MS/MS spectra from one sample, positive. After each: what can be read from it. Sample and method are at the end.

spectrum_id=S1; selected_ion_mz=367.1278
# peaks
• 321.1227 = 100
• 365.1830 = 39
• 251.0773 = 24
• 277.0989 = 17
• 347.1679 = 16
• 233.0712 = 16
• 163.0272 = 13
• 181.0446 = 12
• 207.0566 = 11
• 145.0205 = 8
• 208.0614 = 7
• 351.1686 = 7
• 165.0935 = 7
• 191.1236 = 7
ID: Ion formula probably C20H19N2O5+. This scan alone may not settle the call. Eluted at 2.3 min.
Peak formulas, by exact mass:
  233.0712 = C15H9N2O+
  251.0773 = C12H13NO5+•
  321.1227 = C19H17N2O3+ (loss of CH2O2)

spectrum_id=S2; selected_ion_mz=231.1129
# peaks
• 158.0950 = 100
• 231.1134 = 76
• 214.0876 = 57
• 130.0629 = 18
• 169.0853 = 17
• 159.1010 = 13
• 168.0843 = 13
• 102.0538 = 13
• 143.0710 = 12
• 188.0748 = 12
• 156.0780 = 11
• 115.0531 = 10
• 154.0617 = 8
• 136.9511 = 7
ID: The ion is C13H15N2O2+. This scan alone may not settle the call. Eluted at 2.3 min.

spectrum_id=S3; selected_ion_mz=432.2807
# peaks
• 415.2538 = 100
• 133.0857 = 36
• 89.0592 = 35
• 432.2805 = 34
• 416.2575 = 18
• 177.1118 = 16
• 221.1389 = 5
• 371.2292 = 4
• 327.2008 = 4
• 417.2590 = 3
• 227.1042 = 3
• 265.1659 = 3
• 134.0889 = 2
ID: Likely Nonaethylene glycol, OCCOCCOCCOCCOCCOCCOCCOCCOCCO (C18H38O10, [M+NH4]+). Class: Organooxygen compounds. Eluted at 2.6 min.
Peak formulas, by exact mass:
  89.0592 = C4H9O2+ from *CCOCCO
  133.0857 = C6H13O3+ from *CCOCCOCCO
  177.1118 = C8H17O4+ from *CCOCCOCCOCCO
  415.2538 = C18H39O10+ (loss of NH3)
  432.2805 = precursor
Chance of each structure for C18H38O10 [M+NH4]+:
  Nonaethylene glycol, OCCOCCOCCOCCOCCOCCOCCOCCOCCO 0.87
  none of these 0.13

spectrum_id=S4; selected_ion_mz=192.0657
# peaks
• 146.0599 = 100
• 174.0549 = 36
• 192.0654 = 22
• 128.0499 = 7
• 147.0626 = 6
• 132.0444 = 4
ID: Likely (2-oxo-2,3-dihydro-1H-indol-3-yl)acetic acid, O=C(O)CC1C(O)=Nc2ccccc21 (C10H9NO3, [M+H]+). Class: Indoles and derivatives. Eluted at 2.5 min.
Peak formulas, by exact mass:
  128.0499 = C9H6N+ (loss of CH2O2 + H2O)
  146.0599 = C9H8NO+ (loss of CH2O2)
  174.0549 = C10H8NO2+ (loss of H2O)
  192.0654 = precursor
Chance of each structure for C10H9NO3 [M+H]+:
  (2-oxo-2,3-dihydro-1H-indol-3-yl)acetic acid, O=C(O)CC1C(O)=Nc2ccccc21 0.78
  4-hydroxy-1,2-dihydroquinoline-2-carboxylic acid, O=C(O)C1C=C(O)c2ccccc2N1 0.03
  none of these 0.19

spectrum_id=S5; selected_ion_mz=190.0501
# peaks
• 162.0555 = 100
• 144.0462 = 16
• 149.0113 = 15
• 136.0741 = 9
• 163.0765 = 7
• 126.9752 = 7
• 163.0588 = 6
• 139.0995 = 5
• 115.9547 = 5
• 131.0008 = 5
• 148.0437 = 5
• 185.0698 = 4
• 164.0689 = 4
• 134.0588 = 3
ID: The ion is C10H8NO3+. This scan alone may not settle the call. Eluted at 2.1 min.

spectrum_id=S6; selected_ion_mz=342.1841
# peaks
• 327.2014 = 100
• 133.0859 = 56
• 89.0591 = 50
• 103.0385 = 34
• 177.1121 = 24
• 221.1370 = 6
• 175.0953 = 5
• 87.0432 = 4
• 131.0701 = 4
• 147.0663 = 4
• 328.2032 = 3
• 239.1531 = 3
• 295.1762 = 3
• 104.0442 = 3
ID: Reads as magnesium adduct ion (MgC18H28N3S+). Eluted at 2.4 min.

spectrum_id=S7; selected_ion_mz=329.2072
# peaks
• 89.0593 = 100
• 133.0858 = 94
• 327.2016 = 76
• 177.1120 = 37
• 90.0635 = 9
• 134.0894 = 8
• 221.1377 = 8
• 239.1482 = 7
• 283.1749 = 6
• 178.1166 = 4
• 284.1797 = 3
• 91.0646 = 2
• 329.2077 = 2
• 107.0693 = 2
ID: Low-mass fragments fit 133.0858 C6H13O3+, 89.0593 C4H9O2+. Possible markers: 133.0858 (polyethylene glycol unit), 89.0593 (polyethylene glycol unit). Formula: undetermined. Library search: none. Eluted at 2.4 min.

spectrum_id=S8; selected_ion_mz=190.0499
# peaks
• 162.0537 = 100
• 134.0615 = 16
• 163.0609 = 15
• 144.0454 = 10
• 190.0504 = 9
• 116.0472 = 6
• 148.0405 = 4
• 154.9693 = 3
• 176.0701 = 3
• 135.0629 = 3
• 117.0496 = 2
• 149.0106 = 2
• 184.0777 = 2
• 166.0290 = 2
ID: C10H8NO3+; most likely C10H7NO3 as [M+H]+. No structure assigned. This scan alone may not settle the call. Eluted at 2.2 min.
Peak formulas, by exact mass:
  162.0537 = C9H8NO2+ (loss of CO)
  190.0504 = precursor
Chance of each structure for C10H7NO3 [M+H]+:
  Kynurenic acid, O=C(O)c1cc(=O)c2ccccc2[nH]1 0.12
  none of these 0.88

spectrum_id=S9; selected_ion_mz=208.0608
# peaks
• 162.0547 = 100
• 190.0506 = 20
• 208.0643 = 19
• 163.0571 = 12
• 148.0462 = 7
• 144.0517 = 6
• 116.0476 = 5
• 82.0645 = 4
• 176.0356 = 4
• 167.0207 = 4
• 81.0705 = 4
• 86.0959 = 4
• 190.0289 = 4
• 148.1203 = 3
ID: C10H10NO4+; most likely C10H9NO4 as [M+H]+. No structure assigned. This scan alone may not settle the call. Eluted at 2.1 min.
Peak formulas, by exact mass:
  162.0547 = C9H8NO2+ (loss of CH2O2)
Chance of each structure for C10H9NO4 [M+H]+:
  2-(6-hydroxy-2-oxo-1,3-dihydroindol-3-yl)acetic acid, O=C(O)CC1C(=O)Nc2cc(O)ccc21 0.09
  2-(5-hydroxy-2-oxo-1,3-dihydroindol-3-yl)acetic acid, O=C(O)CC1C(=O)Nc2ccc(O)cc21 (in silico) 0.04
  none of these 0.87

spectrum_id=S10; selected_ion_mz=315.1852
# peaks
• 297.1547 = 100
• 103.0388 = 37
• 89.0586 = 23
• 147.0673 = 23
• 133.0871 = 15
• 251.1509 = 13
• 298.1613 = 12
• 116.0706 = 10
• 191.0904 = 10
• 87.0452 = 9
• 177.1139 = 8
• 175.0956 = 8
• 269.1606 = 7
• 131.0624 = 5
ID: Reads as magnesium adduct ion (MgC15H31O3S+). Eluted at 2.3 min.

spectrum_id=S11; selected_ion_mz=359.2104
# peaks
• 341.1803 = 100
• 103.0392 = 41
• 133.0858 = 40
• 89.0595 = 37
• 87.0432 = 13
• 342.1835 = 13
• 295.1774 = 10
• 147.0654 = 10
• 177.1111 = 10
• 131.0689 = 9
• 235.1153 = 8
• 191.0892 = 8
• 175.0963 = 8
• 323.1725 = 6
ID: Reads as magnesium adduct ion (MgC17H35O4S+). Eluted at 2.4 min.

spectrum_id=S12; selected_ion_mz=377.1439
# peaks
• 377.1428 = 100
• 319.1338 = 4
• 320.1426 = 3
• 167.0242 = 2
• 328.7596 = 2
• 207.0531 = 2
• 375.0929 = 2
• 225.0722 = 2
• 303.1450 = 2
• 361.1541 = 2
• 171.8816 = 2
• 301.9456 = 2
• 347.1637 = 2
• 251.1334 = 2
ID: Ion formula probably C17H21N4O6+. This scan alone may not settle the call. Eluted at 2.5 min.

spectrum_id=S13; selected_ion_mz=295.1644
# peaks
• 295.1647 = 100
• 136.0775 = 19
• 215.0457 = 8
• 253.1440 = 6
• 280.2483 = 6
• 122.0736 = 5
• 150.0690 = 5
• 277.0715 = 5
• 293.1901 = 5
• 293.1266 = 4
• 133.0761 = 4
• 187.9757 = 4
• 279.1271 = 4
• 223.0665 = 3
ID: The ion is C15H23N2O4+. This scan alone may not settle the call. Eluted at 2.3 min.

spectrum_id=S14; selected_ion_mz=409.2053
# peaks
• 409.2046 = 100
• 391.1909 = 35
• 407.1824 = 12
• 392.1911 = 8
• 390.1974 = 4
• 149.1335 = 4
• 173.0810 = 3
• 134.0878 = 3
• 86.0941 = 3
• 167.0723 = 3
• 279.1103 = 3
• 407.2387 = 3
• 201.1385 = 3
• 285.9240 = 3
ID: Formula: undetermined. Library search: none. Eluted at 2.5 min.

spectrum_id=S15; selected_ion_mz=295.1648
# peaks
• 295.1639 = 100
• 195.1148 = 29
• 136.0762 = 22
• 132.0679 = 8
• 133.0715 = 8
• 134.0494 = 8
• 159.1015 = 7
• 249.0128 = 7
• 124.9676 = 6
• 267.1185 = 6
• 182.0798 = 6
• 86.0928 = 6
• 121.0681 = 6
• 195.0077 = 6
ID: The ion is C15H23N2O4+. This scan alone may not settle the call. Eluted at 2.3 min.

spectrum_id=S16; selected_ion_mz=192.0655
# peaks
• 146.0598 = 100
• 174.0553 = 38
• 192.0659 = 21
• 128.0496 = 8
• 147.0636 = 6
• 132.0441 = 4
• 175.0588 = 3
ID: Likely (2-oxo-2,3-dihydro-1H-indol-3-yl)acetic acid, O=C(O)CC1C(O)=Nc2ccccc21 (C10H9NO3, [M+H]+). Class: Indoles and derivatives. Eluted at 2.5 min.
Peak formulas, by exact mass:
  128.0496 = C9H6N+ (loss of CH2O2 + H2O)
  132.0441 = C8H6NO+ from *C1C(O)=Nc2ccccc21
  146.0598 = C9H8NO+ (loss of CH2O2)
  174.0553 = C10H8NO2+ (loss of H2O)
  192.0659 = precursor
Chance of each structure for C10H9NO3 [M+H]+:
  (2-oxo-2,3-dihydro-1H-indol-3-yl)acetic acid, O=C(O)CC1C(O)=Nc2ccccc21 0.78
  4-hydroxy-1,2-dihydroquinoline-2-carboxylic acid, O=C(O)C1C=C(O)c2ccccc2N1 0.03
  none of these 0.19

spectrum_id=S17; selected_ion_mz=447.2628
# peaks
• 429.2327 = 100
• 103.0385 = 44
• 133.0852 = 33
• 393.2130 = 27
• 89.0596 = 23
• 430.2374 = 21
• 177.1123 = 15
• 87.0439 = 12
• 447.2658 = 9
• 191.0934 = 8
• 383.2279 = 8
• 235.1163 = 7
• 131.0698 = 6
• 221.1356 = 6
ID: Low-mass fragments fit 131.0698 C6H11O3+, 103.0385 C4H7O3+, 89.0596 C4H9O2+, 87.0439 C4H7O2+. Possible markers: 89.0596 (polyethylene glycol unit). Formula: undetermined. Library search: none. Eluted at 2.7 min.

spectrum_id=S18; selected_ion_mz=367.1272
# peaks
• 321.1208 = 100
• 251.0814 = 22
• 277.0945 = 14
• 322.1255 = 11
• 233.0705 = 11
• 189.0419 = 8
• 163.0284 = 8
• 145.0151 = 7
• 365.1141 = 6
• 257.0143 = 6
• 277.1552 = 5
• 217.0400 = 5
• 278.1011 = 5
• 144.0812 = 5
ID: Ion formula probably C20H19N2O5+. This scan alone may not settle the call. Eluted at 2.2 min.

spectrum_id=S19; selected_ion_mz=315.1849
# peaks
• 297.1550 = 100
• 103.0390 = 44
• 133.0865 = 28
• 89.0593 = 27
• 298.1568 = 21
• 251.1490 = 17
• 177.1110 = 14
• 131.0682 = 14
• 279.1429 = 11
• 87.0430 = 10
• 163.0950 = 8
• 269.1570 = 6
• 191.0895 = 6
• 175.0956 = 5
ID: Reads as magnesium adduct ion (MgC15H31O3S+). Eluted at 2.3 min.

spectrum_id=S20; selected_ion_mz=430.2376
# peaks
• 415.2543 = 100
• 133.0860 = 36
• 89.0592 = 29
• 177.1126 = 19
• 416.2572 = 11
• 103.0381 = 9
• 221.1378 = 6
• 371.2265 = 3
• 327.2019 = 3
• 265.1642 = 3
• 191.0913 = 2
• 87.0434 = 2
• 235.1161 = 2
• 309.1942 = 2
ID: Low-mass fragments fit 133.0860 C6H13O3+, 103.0381 C4H7O3+, 89.0592 C4H9O2+. Possible markers: 133.0860 (polyethylene glycol unit), 89.0592 (polyethylene glycol unit). Formula: undetermined. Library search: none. Eluted at 2.7 min.

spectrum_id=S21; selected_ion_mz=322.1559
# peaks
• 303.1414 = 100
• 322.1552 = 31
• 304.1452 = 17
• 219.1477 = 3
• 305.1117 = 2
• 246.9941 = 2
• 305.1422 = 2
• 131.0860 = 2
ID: Ion formula probably C19H20N3O2+. This scan alone may not settle the call. Eluted at 2.1 min.

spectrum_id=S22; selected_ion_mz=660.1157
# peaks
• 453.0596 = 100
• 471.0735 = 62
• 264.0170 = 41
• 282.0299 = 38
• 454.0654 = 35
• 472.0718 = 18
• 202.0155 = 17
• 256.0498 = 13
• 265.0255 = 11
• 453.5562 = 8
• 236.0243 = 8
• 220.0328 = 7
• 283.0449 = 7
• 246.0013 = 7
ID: Ranked ion formulas (unconfirmed): C25H30N3O14S2+ (93% of fragment height). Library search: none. Eluted at 2.2 min.

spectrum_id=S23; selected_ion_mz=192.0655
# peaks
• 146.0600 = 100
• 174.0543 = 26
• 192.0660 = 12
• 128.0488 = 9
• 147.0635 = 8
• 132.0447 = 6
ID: Likely (2-oxo-2,3-dihydro-1H-indol-3-yl)acetic acid, O=C(O)CC1C(O)=Nc2ccccc21 (C10H9NO3, [M+H]+). Class: Indoles and derivatives. Eluted at 2.5 min.
Peak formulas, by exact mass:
  128.0488 = C9H6N+ (loss of CH2O2 + H2O)
  132.0447 = C8H6NO+ from *C1C(O)=Nc2ccccc21
  146.0600 = C9H8NO+ (loss of CH2O2)
  174.0543 = C10H8NO2+ (loss of H2O)
  192.0660 = precursor
Chance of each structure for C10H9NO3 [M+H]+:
  (2-oxo-2,3-dihydro-1H-indol-3-yl)acetic acid, O=C(O)CC1C(O)=Nc2ccccc21 0.78
  4-hydroxy-1,2-dihydroquinoline-2-carboxylic acid, O=C(O)C1C=C(O)c2ccccc2N1 0.03
  none of these 0.19

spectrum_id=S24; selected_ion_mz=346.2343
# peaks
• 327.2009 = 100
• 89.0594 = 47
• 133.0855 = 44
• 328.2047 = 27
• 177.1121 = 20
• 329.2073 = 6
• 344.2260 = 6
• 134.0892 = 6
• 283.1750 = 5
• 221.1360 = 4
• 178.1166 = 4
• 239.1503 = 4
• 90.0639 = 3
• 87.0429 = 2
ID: Ion formula probably C14H34NO8+. The selected precursor is its M+2 isotope peak. Eluted at 2.4 min.

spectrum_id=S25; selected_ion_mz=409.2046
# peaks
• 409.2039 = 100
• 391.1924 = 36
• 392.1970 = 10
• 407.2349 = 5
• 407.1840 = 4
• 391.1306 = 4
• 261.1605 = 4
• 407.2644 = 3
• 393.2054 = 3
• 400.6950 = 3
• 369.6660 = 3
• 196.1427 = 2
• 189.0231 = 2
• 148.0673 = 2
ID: Losses from the precursor: H2O to 391.1924. Formula: undetermined. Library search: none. Eluted at 2.4 min.

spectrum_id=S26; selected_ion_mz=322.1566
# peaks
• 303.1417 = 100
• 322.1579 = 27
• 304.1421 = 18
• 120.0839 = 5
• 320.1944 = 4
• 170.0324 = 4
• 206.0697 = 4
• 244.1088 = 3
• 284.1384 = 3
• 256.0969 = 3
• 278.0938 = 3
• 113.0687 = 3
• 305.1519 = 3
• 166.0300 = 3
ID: Ion formula probably C19H20N3O2+. This scan alone may not settle the call. Eluted at 2.1 min.

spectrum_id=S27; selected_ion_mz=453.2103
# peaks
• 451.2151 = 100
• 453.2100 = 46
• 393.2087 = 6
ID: The ion is C18H38KO10+. This ion alone may not settle the call. Some main peaks are unassigned, so the spectrum may be mixed. Eluted at 2.7 min.

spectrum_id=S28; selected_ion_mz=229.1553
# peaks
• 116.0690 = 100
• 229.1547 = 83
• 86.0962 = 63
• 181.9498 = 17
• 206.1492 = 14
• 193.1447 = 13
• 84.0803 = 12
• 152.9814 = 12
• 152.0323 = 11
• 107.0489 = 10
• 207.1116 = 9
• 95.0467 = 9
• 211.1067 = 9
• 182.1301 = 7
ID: The ion is C11H21N2O3+. This scan alone may not settle the call. Eluted at 2.0 min.

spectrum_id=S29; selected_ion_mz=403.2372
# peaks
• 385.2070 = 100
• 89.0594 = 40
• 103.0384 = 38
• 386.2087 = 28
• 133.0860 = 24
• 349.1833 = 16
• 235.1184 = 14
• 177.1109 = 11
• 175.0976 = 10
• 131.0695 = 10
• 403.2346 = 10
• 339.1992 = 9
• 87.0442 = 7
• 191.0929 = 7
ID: Reads as magnesium adduct ion (MgC14H36N4O6Na+). Eluted at 2.6 min.

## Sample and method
Organism or sample type: Homo sapiens
MS platform: maXis impact HD
Run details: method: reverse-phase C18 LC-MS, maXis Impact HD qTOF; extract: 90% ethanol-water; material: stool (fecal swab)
Dataset: American Gut Phase 1 - Metabolomics
